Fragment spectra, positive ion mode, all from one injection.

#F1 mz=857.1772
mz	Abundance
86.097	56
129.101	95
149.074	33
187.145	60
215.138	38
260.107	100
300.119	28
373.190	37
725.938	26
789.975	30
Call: Fragments with one fitting formula: 86.097 C5H12N+. Possible markers: 86.097 (leucine or isoleucine immonium). tR 3.9 min.

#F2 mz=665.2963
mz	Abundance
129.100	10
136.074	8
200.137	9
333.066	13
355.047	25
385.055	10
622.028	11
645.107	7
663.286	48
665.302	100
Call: Not annotated. tR 3.9 min.

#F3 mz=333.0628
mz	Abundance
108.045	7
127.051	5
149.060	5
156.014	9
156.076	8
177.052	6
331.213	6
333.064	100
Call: [M+Na]+ of C12H14N4O4S, probably Sulfadimethoxine, COc1cc(NS(=O)(=O)c2ccc(N)cc2)nc(OC)n1. tR 3.9 min.
Peak assignments: m/z 108.045 C6H6NO+; m/z 149.060 C9H9O2+; m/z 156.076 C6H10N3O2+; m/z 177.052 C8H10NaO3+; m/z 333.064 C12H14N4NaO4S+ precursor
Possible structures for C12H14N4O4S [M+Na]+ (probability): Sulfadimethoxine, COc1cc(NS(=O)(=O)c2ccc(N)cc2)nc(OC)n1, p=80%; none of these, p=20%

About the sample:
Sample origin: Mus musculus
Acquired on: impact
Preparation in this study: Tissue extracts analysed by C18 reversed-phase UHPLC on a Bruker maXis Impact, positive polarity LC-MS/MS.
Run details: treatment: Trichomonas colonization; material: vagina; method: C18 RP-UHPLC positive maXis Impact
Tags: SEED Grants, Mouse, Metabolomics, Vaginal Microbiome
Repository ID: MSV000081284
